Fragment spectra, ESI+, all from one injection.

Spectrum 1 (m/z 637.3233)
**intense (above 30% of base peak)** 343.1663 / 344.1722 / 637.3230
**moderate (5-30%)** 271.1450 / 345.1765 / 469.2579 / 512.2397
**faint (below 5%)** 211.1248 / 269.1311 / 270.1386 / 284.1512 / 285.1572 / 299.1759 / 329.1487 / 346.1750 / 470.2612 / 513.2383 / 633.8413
Tentative composition C34H45N4O8+. Another ion of the same compound would help confirm this. (p = 0.67). Eluted at 3.2 min.
Annotated peaks: 637.3230: precursor; 344.1722: C19H24N2O4+•; 343.1663: C19H23N2O4+; 271.1450: C16H19N2O2+

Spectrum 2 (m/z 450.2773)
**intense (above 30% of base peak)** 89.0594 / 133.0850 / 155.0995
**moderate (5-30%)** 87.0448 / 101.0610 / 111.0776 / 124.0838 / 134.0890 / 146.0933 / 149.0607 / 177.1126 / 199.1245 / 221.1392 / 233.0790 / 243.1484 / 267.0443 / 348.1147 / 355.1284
Fragments with one fitting formula: 89.0594 C4H9O2+, 87.0448 C4H7O2+. Eluted at 3.2 min.

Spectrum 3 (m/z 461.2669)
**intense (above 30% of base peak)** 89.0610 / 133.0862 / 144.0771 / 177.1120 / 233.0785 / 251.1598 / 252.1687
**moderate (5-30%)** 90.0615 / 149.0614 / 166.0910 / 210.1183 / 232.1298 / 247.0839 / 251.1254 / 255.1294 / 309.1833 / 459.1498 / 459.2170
Tentative composition C25H37N2O6+. This scan alone may not settle the call. Eluted at 3.2 min.

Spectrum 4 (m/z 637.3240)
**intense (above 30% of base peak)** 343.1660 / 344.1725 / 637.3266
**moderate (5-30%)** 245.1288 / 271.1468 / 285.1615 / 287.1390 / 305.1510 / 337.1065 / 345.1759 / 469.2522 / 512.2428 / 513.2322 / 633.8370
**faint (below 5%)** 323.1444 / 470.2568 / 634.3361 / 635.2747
Tentative composition C34H45N4O8+. Another ion of the same compound would help confirm this. (p = 0.57). Eluted at 3.2 min.
Annotated peaks: 637.3266: precursor; 513.2322: C26H33N4O7+; 512.2428: C32H34NO5+; 469.2522: C23H37N2O8+; 344.1725: C19H24N2O4+•; 343.1660: C19H23N2O4+; 287.1390: C16H19N2O3+; 271.1468: C21H19+; 245.1288: C14H17N2O2+

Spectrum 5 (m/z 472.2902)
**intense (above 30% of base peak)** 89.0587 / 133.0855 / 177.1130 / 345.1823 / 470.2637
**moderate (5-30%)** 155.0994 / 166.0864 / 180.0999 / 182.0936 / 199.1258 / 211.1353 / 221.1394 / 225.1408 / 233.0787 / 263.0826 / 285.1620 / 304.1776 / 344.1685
Tentative composition C24H42NO8+. This scan alone may not settle the call. Eluted at 3.3 min.

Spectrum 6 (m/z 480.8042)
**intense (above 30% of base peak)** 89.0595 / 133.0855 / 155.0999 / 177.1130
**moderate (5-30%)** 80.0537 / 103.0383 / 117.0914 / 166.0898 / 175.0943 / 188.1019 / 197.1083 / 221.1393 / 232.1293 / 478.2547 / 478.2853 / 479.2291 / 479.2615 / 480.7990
Fragments with one fitting formula: 117.0914 C6H13O2+, 103.0383 C4H7O3+, 89.0595 C4H9O2+. Eluted at 3.3 min.

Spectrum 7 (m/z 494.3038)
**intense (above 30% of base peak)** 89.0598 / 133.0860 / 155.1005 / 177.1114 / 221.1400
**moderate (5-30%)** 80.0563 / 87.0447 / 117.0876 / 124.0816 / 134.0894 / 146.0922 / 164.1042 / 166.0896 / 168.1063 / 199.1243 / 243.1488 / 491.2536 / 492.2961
Fragments with one fitting formula: 133.0860 C6H13O3+, 89.0598 C4H9O2+, 87.0447 C4H7O2+. Eluted at 3.3 min.

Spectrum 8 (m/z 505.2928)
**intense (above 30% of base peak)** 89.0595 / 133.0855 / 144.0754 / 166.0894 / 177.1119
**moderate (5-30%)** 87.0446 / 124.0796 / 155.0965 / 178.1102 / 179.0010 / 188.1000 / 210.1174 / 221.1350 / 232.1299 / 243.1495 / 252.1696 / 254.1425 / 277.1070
Fragments with one fitting formula: 89.0595 C4H9O2+, 87.0446 C4H7O2+. Eluted at 3.3 min.

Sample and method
Organism or sample type: Homo sapiens
Acquired on: maXis
Run details: material: feces
Study: Danone fermentation study
